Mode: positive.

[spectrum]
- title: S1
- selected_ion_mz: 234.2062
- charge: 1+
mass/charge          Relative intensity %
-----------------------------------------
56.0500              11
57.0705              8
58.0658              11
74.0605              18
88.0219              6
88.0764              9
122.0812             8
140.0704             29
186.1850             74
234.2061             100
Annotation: [M+H]+ of C12H27NO3; best candidate, uncertain: N,N-bis(2-hydroxyethyl)octan-1-amine oxide, CCCCCCCC[N+]([O-])(CCO)CCO. (p = 0.50). Eluted at 2.2 min.
Assigned peaks: 234.2061 C12H28NO3+ (precursor); 186.1850 C11H24NO+ loss of CH4O2; 122.0812 C4H12NO3+ loss of C8H16; 88.0764 C4H10NO+ loss of C8H18O2; 74.0605 C3H8NO+ loss of C9H20O2; 58.0658 C3H8N+ loss of C9H20O3; 57.0705 C4H9+ loss of C8H19NO3; 56.0500 C3H6N+ loss of C9H22O3
Candidates for C12H27NO3 [M+H]+, with the chance of each: 50% N,N-bis(2-hydroxyethyl)octan-1-amine oxide, CCCCCCCC[N+]([O-])(CCO)CCO; 3% CCCCC(CC)C[N+]([O-])(CCO)CCO (in silico); 47% other

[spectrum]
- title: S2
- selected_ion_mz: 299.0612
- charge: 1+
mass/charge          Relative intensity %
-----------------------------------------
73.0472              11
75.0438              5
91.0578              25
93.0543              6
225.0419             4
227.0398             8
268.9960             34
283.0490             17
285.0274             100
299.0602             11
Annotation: Small ions: 93.0543 C3H9O3+, 75.0438 C3H7O2+. No confident formula. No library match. Eluted at 0.0 min.

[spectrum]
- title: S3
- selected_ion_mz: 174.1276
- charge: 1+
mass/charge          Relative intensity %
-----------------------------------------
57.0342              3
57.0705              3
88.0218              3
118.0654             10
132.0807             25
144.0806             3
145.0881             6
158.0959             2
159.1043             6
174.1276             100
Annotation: [M+H]+ of C12H15N; probably 2,2,4-Trimethyl-1,2-dihydroquinoline, CC1=CC(C)(C)Nc2ccccc21 or a near isomer. (p = 0.73). Eluted at 2.3 min.
Assigned peaks: 174.1276 C12H16N+ (precursor); 159.1043 C11H13N+•; 158.0959 C11H12N+ loss of CH4; 145.0881 C10H11N+•; 144.0806 C10H10N+ loss of C2H6; 132.0807 C9H10N+ loss of C3H6; 118.0654 C8H8N+ loss of C4H8; 57.0705 C4H9+ loss of C8H7N
Candidates for C12H15N [M+H]+, with the chance of each: 37% 2,2,4-Trimethyl-1,2-dihydroquinoline, CC1=CC(C)(C)Nc2ccccc21; 63% other

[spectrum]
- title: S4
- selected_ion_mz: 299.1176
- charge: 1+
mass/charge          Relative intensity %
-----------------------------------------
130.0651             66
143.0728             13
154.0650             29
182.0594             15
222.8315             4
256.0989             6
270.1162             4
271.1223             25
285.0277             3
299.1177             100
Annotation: Best ion formula, uncertain: C20H15N2O+. (p = 0.75). Eluted at 3.0 min.
Assigned peaks: 299.1177 C20H15N2O+ (precursor); 271.1223 C19H15N2+ loss of CO; 182.0594 C12H8NO+ loss of C8H7N; 154.0650 C11H8N+ loss of C9H7NO; 143.0728 C10H9N+•; 130.0651 C9H8N+ loss of C11H7NO

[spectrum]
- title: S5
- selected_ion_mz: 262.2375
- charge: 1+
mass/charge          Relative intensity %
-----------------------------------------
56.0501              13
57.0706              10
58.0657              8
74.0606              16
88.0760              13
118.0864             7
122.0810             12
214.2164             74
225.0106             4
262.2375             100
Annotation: [M+H]+ of C14H31NO3; a weak lead is N,N-bis(2-hydroxyethyl)decan-1-amine oxide, CCCCCCCCCC[N+]([O-])(CCO)CCO or something close to it. (p = 0.64). Eluted at 3.2 min.
Assigned peaks: 262.2375 C14H32NO3+ (precursor); 214.2164 C13H28NO+ loss of CH4O2; 122.0810 C4H12NO3+ loss of C10H20; 118.0864 C5H12NO2+ loss of C9H20O; 88.0760 C4H10NO+ loss of C10H22O2; 74.0606 C3H8NO+ loss of C11H24O2; 58.0657 C3H8N+; 57.0706 C4H9+; 56.0501 C3H6N+
Candidates for C14H31NO3 [M+H]+, with the chance of each: 64% N,N-bis(2-hydroxyethyl)decan-1-amine oxide, CCCCCCCCCC[N+]([O-])(CCO)CCO; 36% other

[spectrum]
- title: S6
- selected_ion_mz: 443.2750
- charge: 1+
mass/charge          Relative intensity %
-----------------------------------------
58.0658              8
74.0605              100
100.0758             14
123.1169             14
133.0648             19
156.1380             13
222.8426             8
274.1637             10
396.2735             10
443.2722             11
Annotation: C22H39N2O7+; most likely C22H38N2O7 as [M+H]+. No structure assigned. (p = 0.78). Eluted at 3.6 min.
Assigned peaks: 443.2722 C22H39N2O7+ (precursor); 156.1380 C9H18NO+; 133.0648 C9H9O+; 123.1169 C9H15+; 100.0758 C5H10NO+; 74.0605 C3H8NO+; 58.0658 C3H8N+

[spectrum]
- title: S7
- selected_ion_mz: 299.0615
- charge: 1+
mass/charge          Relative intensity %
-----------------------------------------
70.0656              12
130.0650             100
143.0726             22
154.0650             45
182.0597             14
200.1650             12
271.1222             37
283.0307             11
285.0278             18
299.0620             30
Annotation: Small ions: 130.0650 C9H8N+, 70.0656 C4H8N+. Often a marker: 130.0650 (indole methylene); isomers are possible. No confident formula. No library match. Eluted at 3.0 min.

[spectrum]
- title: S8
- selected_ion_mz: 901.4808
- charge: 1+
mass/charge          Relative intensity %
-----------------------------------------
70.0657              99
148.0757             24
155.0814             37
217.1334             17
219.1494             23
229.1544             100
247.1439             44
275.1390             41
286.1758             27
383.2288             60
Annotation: C47H65N8O10+; most likely C47H64N8O10 as [M+H]+. No structure assigned. (p = 0.88). Eluted at 3.0 min.
Assigned peaks: 286.1758 C13H24N3O4+; 275.1390 C15H19N2O3+; 247.1439 C14H19N2O2+; 229.1544 C11H21N2O3+; 219.1494 C13H19N2O+; 217.1334 C13H17N2O+; 155.0814 C7H11N2O2+; 148.0757 C9H10NO+; 70.0657 C4H8N+

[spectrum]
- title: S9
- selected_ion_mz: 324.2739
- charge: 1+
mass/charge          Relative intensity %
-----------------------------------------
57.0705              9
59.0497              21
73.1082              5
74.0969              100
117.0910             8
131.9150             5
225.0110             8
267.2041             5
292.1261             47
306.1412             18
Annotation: Small ions: 117.0910 C6H13O2+, 74.0969 C4H12N+. No confident formula. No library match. Eluted at 2.0 min.

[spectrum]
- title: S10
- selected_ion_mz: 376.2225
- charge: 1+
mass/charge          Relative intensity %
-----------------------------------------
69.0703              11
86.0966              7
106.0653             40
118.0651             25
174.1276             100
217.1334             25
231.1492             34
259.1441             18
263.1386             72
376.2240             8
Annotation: Best ion formula, uncertain: C20H30N3O4+. (p = 0.88). Eluted at 2.8 min.
Assigned peaks: 376.2240 C20H30N3O4+ (precursor); 263.1386 C14H19N2O3+ loss of C6H11NO; 259.1441 C15H19N2O2+ loss of C5H11NO2; 231.1492 C14H19N2O+ loss of C6H11NO3; 217.1334 C13H17N2O+ loss of C7H13NO3; 174.1276 C12H16N+; 118.0651 C8H8N+; 106.0653 C7H8N+; 86.0966 C5H12N+; 69.0703 C5H9+

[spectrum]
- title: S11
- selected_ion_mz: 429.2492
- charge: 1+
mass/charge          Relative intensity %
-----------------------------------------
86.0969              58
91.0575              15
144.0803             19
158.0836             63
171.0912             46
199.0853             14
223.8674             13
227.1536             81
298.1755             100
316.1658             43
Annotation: C23H33N4O4+; most likely C23H32N4O4 as [M+H]+. No structure assigned. (p = 0.81). Eluted at 3.2 min.
Assigned peaks: 316.1658 C17H22N3O3+ loss of C6H11NO; 298.1755 C14H24N3O4+ loss of C9H9N; 227.1536 C15H19N2+; 171.0912 C11H11N2+; 158.0836 C10H10N2+•; 144.0803 C10H10N+; 86.0969 C5H12N+

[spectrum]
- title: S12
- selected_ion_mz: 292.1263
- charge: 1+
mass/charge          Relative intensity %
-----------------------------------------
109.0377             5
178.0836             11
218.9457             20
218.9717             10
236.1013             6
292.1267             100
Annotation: Composition C12H19N3NaO4+; not identified further. This scan alone may not settle the call. Eluted at 2.0 min.

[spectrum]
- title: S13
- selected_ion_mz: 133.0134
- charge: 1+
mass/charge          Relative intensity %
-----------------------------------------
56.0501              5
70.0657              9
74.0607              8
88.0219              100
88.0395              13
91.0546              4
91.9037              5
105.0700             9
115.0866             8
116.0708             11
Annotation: No confident formula. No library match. Eluted at 0.2 min.

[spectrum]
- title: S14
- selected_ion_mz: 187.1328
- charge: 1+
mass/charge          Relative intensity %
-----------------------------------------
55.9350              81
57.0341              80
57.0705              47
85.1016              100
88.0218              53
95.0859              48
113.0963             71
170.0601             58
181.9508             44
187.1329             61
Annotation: Composition C10H19O3+; not identified further. Much of the strong signal is not assigned to this ion. Eluted at 3.0 min.

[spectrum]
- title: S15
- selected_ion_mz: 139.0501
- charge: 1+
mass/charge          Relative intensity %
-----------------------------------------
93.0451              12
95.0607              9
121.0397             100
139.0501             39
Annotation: [M+H]+ of C6H6N2O2, probably Urocanic acid, O=C(O)C=Cc1cnc[nH]1. (p = 0.81). Eluted at 0.3 min.
Assigned peaks: 139.0501 C6H7N2O2+ (precursor); 121.0397 C6H5N2O+ loss of H2O; 95.0607 C5H7N2+ loss of CO2; 93.0451 C5H5N2+ loss of CH2O2
Candidates for C6H6N2O2 [M+H]+, with the chance of each: 81% Urocanic acid, O=C(O)C=Cc1cnc[nH]1; 19% other

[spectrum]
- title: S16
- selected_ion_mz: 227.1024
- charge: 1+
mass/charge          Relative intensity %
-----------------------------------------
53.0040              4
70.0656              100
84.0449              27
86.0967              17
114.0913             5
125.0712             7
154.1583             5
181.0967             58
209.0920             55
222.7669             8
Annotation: [M+H]+ of C10H14N2O4; a weak lead is Cyclo(Pro-Glu), O=C(O)CCC1NC(=O)C2CCCN2C1=O or something close to it. Likely class: Carboxylic acids and derivatives. (p = 0.62). Eluted at 0.5 min.
Assigned peaks: 209.0920 C10H13N2O3+ loss of H2O; 181.0967 C9H13N2O2+ loss of CH2O2; 125.0712 C6H9N2O+ loss of C4H6O3; 114.0913 C6H12NO+ loss of C4H3NO3; 86.0967 C5H12N+ loss of C5H3NO4; 84.0449 C4H6NO+ loss of C6H9NO3; 70.0656 C4H8N+ loss of C6H7NO4
Candidates for C10H14N2O4 [M+H]+, with the chance of each: 62% Cyclo(Pro-Glu), O=C(O)CCC1NC(=O)C2CCCN2C1=O; 4% CC(C(=O)O)N1CC(=O)N2CCCC2C1=O; 34% other

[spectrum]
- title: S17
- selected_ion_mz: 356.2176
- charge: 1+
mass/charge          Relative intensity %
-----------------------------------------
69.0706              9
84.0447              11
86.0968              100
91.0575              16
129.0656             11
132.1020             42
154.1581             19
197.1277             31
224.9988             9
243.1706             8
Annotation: C17H30N3O5+; most likely C17H29N3O5 as [M+H]+. No structure assigned. (p = 0.81). Eluted at 2.4 min.
Assigned peaks: 243.1706 C12H23N2O3+ loss of C5H7NO2; 197.1277 C10H17N2O2+ loss of C7H13NO3; 132.1020 C6H14NO2+; 129.0656 C5H9N2O2+; 86.0968 C5H12N+; 84.0447 C4H6NO+; 69.0706 C5H9+

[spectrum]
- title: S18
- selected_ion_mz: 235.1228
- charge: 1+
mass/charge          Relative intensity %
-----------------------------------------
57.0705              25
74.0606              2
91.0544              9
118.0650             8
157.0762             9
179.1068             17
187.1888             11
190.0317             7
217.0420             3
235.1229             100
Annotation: Losses from the precursor: C6H6 to 157.0762. Small ions: 157.0762 C10H9N2+, 74.0606 C3H8NO+. No confident formula. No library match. Eluted at 2.3 min.

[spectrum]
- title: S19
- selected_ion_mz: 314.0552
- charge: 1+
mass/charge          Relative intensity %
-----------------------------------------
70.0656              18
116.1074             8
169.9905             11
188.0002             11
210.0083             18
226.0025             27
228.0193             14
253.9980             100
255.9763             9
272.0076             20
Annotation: Small ions: 116.1074 C6H14NO+, 70.0656 C4H8N+. Often a marker: 70.0656 (proline immonium); isomers are possible. No confident formula. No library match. Eluted at 0.8 min.

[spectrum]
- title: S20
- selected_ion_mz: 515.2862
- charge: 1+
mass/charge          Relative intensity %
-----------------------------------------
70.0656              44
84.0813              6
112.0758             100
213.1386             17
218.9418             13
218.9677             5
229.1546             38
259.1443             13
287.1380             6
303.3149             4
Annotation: Small ions: 112.0758 C6H10NO+, 84.0813 C5H10N+, 70.0656 C4H8N+. Often a marker: 70.0656 (proline immonium); isomers are possible. Ranked ion formulas (unconfirmed): C27H39N4O6+ 0.10. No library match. Eluted at 2.6 min.

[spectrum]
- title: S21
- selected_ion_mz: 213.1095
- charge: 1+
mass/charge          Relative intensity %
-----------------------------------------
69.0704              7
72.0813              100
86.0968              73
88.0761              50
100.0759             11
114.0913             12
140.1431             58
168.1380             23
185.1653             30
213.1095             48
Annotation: Small ions: 88.0761 C4H10NO+, 69.0704 C5H9+. No confident formula. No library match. Eluted at 2.5 min.

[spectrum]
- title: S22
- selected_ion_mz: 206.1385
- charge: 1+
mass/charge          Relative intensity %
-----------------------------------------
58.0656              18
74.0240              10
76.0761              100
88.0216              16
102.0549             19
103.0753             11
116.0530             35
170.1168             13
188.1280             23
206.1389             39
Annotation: [M+H]+ of C9H19NO4, probably Dexpanthenol, CC(C)(CO)C(O)C(=O)NCCCO. (p = 0.87). Eluted at 0.4 min.
Assigned peaks: 206.1389 C9H20NO4+ (precursor); 188.1280 C9H18NO3+ loss of H2O; 170.1168 C9H16NO2+ loss of 2 H2O; 103.0753 C5H11O2+ (piece *C(O)C(C)(C)CO); 102.0549 C4H8NO2+ (piece *C(=O)NCCCO); 76.0761 C3H10NO+ loss of C6H10O3; 74.0240 C2H4NO2+ loss of C7H16O2; 58.0656 C3H8N+ loss of C6H12O4
Candidates for C9H19NO4 [M+H]+, with the chance of each: 87% Dexpanthenol, CC(C)(CO)C(O)C(=O)NCCCO; 13% other

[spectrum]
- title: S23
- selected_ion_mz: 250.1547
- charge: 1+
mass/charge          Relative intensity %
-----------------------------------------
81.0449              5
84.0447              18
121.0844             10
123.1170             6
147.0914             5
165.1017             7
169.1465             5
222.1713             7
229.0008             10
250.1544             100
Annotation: Small ions: 147.0914 C9H11N2+, 123.1170 C9H15+, 84.0447 C4H6NO+, 81.0449 C4H5N2+. Often a marker: 84.0447 (glutamate or glutamine fragment); isomers are possible. No confident formula. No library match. Eluted at 2.5 min.

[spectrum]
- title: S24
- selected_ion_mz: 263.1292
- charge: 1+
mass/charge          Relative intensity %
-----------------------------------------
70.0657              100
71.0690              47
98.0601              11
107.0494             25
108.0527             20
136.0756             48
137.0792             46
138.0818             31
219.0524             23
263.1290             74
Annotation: Small ions: 107.0494 C7H7O+, 70.0657 C4H8N+. Often a marker: 70.0657 (proline immonium); isomers are possible. No confident formula. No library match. Eluted at 0.9 min.

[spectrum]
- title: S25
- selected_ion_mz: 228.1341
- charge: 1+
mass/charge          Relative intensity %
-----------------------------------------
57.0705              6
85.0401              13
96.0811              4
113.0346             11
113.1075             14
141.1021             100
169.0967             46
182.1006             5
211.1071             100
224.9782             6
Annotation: C10H18N3O3+; most likely C10H17N3O3 as [M+H]+. No structure assigned. (p = 0.90). Eluted at 0.5 min.
Assigned peaks: 211.1071 C10H15N2O3+ loss of NH3; 169.0967 C8H13N2O2+ loss of C2H5NO; 141.1021 C7H13N2O+ loss of C3H5NO2; 113.1075 C6H13N2+ loss of C4H5NO3; 113.0346 C4H5N2O2+ loss of C6H13NO; 96.0811 C6H10N+ loss of C4H8N2O3; 85.0401 C3H5N2O+ loss of C7H13NO2; 57.0705 C4H9+ loss of C6H9N3O3
Candidates for C10H17N3O3 [M+H]+, with the chance of each: 39% Cordycedipeptide A, CCC(C)C1NC(=O)C(CC(N)=O)NC1=O; 20% CC(C)CC1NC(=O)C(CC(N)=O)NC1=O; 41% other

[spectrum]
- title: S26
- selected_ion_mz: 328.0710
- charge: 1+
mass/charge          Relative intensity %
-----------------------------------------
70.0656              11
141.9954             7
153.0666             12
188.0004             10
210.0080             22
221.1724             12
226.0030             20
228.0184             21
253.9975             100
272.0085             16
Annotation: Losses from the precursor: C4H8 to 272.0085. Small ions: 70.0656 C4H8N+. No confident formula. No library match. Eluted at 1.5 min.

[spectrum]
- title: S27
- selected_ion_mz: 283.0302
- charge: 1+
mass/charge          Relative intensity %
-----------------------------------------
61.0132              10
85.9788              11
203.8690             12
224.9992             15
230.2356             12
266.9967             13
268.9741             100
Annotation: Likely inorganic or metal-containing ion. This scan alone may not settle the call. (p = 0.78). Eluted at 2.4 min.

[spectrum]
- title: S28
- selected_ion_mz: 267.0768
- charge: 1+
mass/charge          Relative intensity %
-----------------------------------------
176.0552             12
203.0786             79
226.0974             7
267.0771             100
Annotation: [M+Na]+ of C10H16N2O3S; a weak lead is Cyclo(L-Pro-OMet), C[S+]([O-])CCC1NC(=O)C2CCCN2C1=O or something close to it. Another ion of the same compound would help confirm this. (p = 0.51). Eluted at 0.9 min.
Assigned peaks: 267.0771 C10H16N2NaO3S+ (precursor); 203.0786 C9H12N2NaO2+ loss of CH4OS; 176.0552 C7H9N2NaO2+•

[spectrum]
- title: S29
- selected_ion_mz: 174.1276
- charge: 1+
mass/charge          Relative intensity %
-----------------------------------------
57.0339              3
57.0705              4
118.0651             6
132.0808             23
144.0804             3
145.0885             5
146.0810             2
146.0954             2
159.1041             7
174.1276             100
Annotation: [M+H]+ of C12H15N; probably 2,2,4-Trimethyl-1,2-dihydroquinoline, CC1=CC(C)(C)Nc2ccccc21 or a near isomer. Likely class: Quinolines and derivatives. (p = 0.72). Eluted at 1.3 min.
Assigned peaks: 174.1276 C12H16N+ (precursor); 159.1041 C11H13N+•; 145.0885 C10H11N+•; 144.0804 C10H10N+ loss of C2H6; 132.0808 C9H10N+ loss of C3H6; 118.0651 C8H8N+ loss of C4H8; 57.0705 C4H9+ loss of C8H7N
Candidates for C12H15N [M+H]+, with the chance of each: 43% 2,2,4-Trimethyl-1,2-dihydroquinoline, CC1=CC(C)(C)Nc2ccccc21; 57% other

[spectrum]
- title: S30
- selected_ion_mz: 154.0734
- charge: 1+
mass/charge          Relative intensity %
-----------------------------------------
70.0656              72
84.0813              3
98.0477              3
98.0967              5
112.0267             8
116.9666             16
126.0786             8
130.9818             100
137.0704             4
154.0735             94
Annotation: No confident formula. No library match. Eluted at 0.8 min.

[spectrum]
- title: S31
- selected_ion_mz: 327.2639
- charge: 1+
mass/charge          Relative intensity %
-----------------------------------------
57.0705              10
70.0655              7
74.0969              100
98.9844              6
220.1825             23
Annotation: Ranked ion formulas (unconfirmed): C18H35N2O3+ 0.73. If right, neutral C18H34N2O3, [M+H]+. Under C18H35N2O3+: fragment formulas: 74.0969 C4H12N+, 70.0655 C4H8N+, 57.0705 C4H9+. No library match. Eluted at 3.4 min.

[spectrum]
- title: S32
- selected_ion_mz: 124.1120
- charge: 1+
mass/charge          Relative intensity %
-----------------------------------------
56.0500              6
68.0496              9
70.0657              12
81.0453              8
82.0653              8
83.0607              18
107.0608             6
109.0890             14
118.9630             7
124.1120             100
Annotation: Best ion formula, uncertain: C8H14N+. This scan alone may not settle the call. (p = 0.72). Eluted at 0.8 min.
Assigned peaks: 124.1120 C8H14N+ (precursor); 82.0653 C5H8N+ loss of C3H6; 70.0657 C4H8N+ loss of C4H6; 68.0496 C4H6N+ loss of C4H8; 56.0500 C3H6N+ loss of C5H8

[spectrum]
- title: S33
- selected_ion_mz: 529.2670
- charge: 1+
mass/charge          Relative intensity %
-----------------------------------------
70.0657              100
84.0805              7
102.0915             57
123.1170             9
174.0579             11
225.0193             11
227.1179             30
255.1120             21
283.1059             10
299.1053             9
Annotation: Small ions: 123.1170 C9H15+, 102.0915 C5H12NO+, 84.0805 C5H10N+, 70.0657 C4H8N+. Often a marker: 70.0657 (proline immonium); isomers are possible. No confident formula. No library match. Eluted at 3.4 min.

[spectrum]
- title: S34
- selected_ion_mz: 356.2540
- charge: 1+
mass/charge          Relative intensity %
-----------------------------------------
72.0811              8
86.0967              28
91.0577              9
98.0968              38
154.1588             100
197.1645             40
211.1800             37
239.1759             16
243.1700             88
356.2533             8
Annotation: C18H34N3O4+; most likely C18H33N3O4 as [M+H]+. No structure assigned. (p = 0.80). Eluted at 2.4 min.
Assigned peaks: 356.2533 C18H34N3O4+ (precursor); 243.1700 C12H23N2O3+ loss of C6H11NO; 239.1759 C13H23N2O2+ loss of C5H11NO2; 211.1800 C12H23N2O+ loss of C6H11NO3; 197.1645 C11H21N2O+ loss of C7H13NO3; 154.1588 C10H20N+; 98.0968 C6H12N+; 86.0967 C5H12N+; 72.0811 C4H10N+

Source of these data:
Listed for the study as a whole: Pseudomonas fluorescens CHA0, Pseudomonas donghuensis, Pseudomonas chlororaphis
Acquired on: Q Exactive HF
Preparation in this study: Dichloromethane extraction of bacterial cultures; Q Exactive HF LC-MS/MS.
This injection: extract: dichloromethane
Title: Soil Pseudomonas - GAC signal identification
Tags: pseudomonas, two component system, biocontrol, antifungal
